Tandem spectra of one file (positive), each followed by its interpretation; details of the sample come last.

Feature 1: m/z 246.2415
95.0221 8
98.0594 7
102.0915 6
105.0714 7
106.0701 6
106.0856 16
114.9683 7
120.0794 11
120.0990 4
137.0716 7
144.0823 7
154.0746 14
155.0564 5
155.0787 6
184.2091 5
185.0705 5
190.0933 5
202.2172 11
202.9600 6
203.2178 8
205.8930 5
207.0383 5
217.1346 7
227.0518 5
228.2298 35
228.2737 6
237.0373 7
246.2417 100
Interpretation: Best ion formula, uncertain: C14H32NO2+. A better scan would help confirm this. Retention time: 108 s.

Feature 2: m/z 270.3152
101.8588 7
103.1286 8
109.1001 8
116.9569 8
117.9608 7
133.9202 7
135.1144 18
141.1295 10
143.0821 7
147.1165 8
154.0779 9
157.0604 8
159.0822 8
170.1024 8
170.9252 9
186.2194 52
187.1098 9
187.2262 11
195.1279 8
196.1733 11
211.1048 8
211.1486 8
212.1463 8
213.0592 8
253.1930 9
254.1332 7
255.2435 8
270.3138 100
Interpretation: Best ion formula, uncertain: C18H40N+. Much of the strong signal is not assigned to this ion. Retention time: 134 s.

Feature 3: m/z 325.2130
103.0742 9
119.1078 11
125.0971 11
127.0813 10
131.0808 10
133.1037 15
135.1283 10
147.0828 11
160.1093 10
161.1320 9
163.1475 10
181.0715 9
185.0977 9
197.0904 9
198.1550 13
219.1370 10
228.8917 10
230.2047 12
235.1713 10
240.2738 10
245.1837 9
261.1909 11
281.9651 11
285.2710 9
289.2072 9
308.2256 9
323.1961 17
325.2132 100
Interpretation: Ion formula C20H30NaO2+; adduct and structure open. Another ion of the same compound would help confirm this. Retention time: 153 s.

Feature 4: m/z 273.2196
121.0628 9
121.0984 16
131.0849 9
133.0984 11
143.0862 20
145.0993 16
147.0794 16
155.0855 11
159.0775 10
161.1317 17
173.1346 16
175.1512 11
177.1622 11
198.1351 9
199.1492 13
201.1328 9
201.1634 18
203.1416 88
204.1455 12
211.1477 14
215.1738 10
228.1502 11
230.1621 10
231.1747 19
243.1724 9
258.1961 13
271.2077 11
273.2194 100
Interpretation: Best ion formula, uncertain: C19H29O+. Retention time: 170 s.
Structure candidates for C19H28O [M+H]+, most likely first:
- CC(=O)c1cc2c(cc1C)C(C)(C(C)C)C(C)C2(C)C 8%
- CC(=O)c1cc2c(cc1C(C)C)C(C)(C)CCC2(C)C 4%
- other 88%

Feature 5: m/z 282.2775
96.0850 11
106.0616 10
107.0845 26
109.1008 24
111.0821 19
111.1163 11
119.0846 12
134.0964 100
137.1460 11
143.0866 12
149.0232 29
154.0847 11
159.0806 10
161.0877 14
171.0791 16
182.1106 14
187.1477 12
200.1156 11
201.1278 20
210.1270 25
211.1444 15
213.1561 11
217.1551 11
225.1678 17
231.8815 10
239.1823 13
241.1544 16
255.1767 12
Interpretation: Best ion formula, uncertain: C18H36NO+. A better scan would help confirm this. Retention time: 179 s.

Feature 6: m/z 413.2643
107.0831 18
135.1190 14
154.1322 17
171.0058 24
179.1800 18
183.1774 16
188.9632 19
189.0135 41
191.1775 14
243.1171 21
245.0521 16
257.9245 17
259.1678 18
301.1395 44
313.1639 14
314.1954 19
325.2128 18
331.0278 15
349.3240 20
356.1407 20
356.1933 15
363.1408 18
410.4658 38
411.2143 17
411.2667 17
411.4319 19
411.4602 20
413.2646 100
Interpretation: Ion formula C24H38NaO4+; adduct and structure open. A better scan would help confirm this. Much of the strong signal is not assigned to this ion. Retention time: 182 s.

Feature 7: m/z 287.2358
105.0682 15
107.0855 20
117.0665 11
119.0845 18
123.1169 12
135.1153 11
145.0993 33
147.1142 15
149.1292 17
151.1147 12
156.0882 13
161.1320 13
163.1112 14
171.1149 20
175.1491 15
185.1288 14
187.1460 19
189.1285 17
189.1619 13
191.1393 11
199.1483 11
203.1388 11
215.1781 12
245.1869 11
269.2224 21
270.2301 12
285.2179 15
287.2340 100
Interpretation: Best ion formula, uncertain: C20H31O+. Retention time: 185 s.

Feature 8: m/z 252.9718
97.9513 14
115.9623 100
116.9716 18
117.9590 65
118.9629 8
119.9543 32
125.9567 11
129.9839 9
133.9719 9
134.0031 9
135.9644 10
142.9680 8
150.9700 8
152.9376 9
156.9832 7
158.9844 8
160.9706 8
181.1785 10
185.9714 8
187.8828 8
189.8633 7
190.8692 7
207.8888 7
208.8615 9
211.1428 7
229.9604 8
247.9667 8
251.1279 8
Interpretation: Likely inorganic or metal-containing ion. A better scan would help confirm this. Retention time: 244 s.

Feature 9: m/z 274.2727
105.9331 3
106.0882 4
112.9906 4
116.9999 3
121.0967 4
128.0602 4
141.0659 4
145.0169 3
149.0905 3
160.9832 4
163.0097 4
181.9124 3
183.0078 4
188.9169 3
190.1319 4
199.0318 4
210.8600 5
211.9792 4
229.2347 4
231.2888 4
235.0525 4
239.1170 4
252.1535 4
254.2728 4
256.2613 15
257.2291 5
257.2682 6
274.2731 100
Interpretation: Best ion formula, uncertain: C16H36NO2+. Retention time: 359 s.

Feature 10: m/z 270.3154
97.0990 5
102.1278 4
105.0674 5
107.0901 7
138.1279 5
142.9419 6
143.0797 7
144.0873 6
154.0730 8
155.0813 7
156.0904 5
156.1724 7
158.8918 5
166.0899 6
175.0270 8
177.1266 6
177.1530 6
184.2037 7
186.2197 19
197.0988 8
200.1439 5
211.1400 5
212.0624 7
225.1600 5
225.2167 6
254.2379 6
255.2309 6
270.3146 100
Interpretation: Best ion formula, uncertain: C18H40N+. Retention time: 374 s.

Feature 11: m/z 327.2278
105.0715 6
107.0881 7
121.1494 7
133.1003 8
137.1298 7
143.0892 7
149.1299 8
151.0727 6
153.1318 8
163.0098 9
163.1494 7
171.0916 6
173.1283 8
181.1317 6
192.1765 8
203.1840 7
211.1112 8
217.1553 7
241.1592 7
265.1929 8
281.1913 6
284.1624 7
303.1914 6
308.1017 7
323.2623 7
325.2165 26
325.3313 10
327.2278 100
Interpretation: Best ion formula, uncertain: C20H32NaO2+. Another ion of the same compound would help confirm this. Retention time: 394 s.

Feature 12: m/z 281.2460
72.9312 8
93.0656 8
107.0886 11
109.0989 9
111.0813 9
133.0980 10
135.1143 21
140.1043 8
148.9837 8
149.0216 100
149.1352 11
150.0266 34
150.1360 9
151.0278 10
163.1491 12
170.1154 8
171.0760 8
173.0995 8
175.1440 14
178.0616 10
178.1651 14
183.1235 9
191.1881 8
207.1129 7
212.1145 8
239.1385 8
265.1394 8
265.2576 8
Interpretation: Fragments with one fitting formula: 163.1491 C12H19+. Retention time: 399 s.

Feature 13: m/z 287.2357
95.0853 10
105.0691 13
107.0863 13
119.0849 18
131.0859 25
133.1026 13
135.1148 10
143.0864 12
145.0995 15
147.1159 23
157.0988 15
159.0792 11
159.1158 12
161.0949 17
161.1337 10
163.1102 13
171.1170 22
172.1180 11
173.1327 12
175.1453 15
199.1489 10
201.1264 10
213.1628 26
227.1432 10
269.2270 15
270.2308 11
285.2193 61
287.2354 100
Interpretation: Ion formula C20H31O+; adduct and structure open. Retention time: 416 s.

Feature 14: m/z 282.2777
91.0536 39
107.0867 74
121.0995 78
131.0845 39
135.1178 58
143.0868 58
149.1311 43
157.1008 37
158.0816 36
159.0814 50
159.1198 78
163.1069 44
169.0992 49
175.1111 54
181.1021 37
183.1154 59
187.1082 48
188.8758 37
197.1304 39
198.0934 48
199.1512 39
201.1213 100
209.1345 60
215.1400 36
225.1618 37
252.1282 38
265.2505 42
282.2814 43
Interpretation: Best ion formula, uncertain: C18H36NO+. A better scan would help confirm this. Much of the strong signal is not assigned to this ion. Retention time: 416 s.

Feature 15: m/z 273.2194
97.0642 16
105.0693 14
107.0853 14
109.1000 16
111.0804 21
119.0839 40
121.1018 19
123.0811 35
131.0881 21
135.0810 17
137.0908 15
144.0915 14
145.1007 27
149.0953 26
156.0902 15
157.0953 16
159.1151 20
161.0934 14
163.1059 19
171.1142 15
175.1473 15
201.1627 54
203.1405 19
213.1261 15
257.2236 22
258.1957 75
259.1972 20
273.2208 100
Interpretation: Best ion formula, uncertain: C19H29O+. Retention time: 418 s.

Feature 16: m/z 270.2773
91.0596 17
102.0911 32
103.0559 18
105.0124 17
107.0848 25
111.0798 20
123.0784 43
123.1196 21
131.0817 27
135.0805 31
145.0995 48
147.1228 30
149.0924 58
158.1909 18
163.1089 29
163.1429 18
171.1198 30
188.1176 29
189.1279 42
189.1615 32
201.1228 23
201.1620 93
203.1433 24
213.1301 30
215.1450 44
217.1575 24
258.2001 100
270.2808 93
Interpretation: Fragments with one fitting formula: 158.1909 C10H24N+. Retention time: 420 s.

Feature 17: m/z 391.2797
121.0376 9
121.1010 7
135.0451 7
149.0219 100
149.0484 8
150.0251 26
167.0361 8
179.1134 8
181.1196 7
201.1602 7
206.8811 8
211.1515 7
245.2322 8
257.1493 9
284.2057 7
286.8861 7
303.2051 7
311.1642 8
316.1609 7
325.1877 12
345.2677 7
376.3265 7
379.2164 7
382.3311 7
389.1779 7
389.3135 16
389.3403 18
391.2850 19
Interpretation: Best ion formula, uncertain: C24H39O4+. A better scan would help confirm this. Retention time: 426 s.

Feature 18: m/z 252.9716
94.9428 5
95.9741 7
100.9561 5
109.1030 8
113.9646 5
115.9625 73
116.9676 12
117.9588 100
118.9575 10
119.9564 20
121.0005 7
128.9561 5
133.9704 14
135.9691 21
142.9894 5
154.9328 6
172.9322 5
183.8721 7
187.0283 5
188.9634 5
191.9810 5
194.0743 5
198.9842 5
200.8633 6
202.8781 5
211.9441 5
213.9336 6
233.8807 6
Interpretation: Likely inorganic or metal-containing ion. A better scan would help confirm this. Retention time: 482 s.

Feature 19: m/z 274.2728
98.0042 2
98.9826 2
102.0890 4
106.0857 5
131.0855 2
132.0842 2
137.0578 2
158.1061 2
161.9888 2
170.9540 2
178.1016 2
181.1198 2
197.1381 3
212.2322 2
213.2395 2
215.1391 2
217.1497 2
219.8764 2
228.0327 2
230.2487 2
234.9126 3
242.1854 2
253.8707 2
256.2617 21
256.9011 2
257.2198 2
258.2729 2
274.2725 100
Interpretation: Best ion formula, uncertain: C16H36NO2+. Retention time: 599 s.
Structure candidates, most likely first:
- Palmitic acid, CCCCCCCCCCCCCCCC(=O)O as [M+NH4]+ 10%
- Lauryldiethanolamine, CCCCCCCCCCCCN(CCO)CCO as [M+H]+ 4%
- other 86%

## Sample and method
Instrument: maXis
Sample metadata: run type: blank
Project: Cave Bacteria Metabolic Profiling
Keywords: Cave Bacteria
